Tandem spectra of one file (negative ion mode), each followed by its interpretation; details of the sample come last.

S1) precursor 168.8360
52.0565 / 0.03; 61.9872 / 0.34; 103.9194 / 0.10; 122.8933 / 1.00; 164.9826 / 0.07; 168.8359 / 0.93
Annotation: Likely inorganic or metal-containing ion. Estimated probability 0.80. Retention time: 0.7 min. Energy setting: 30.

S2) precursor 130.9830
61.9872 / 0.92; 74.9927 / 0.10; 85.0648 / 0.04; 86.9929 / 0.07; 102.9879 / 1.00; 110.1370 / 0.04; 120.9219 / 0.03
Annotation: Likely inorganic or metal-containing ion. Estimated probability 0.80. Retention time: 0.7 min. Energy setting: 30.

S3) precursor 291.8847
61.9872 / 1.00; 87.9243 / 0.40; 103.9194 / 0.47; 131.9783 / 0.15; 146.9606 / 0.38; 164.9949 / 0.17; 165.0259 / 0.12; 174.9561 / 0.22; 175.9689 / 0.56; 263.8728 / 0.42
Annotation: Likely inorganic or metal-containing ion. Estimated probability 0.80. Retention time: 0.6 min. Energy setting: 30.

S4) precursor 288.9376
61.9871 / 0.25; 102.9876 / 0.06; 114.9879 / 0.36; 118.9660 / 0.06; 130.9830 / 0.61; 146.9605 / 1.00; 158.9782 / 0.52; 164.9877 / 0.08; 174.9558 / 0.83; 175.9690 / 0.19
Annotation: Likely inorganic or metal-containing ion. Estimated probability 0.80. Retention time: 0.6 min. Energy setting: 30.

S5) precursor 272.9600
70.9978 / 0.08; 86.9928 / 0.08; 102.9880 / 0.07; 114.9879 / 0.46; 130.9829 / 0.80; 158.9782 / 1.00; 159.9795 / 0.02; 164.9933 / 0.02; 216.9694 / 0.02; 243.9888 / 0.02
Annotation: Likely inorganic or metal-containing ion. Estimated probability 0.80. Retention time: 0.6 min. Energy setting: 30.

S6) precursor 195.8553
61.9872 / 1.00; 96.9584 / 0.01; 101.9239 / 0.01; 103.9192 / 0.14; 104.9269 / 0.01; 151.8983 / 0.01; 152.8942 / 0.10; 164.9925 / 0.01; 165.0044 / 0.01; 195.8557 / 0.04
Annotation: Likely inorganic or metal-containing ion. Estimated probability 0.80. The spectrum may be mixed. Retention time: 0.6 min. Energy setting: 30.

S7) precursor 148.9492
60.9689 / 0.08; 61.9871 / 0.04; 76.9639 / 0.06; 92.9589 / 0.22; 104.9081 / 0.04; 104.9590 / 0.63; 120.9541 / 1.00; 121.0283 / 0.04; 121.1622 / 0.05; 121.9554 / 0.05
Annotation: Likely inorganic or metal-containing ion. Estimated probability 0.80. Retention time: 0.7 min. Energy setting: 30.

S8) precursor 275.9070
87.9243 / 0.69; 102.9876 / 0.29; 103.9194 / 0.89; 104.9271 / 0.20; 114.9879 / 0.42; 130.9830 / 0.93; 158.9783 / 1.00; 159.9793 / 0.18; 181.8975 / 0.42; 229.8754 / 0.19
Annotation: Likely inorganic or metal-containing ion. Estimated probability 0.80. Retention time: 0.6 min. Energy setting: 30.

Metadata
Organism: Homo sapiens
Instrument: Thermo Q Exactive Orbitrap
Preparation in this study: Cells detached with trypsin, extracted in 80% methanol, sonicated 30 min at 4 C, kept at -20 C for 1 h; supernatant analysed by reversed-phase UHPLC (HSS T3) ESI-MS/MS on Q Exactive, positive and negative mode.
This injection: strain: T24 bladder cancer cell line; time: 24 h; material: cultured cells; treatment: normoxia (control); method: negative mode, reversed phase
Study: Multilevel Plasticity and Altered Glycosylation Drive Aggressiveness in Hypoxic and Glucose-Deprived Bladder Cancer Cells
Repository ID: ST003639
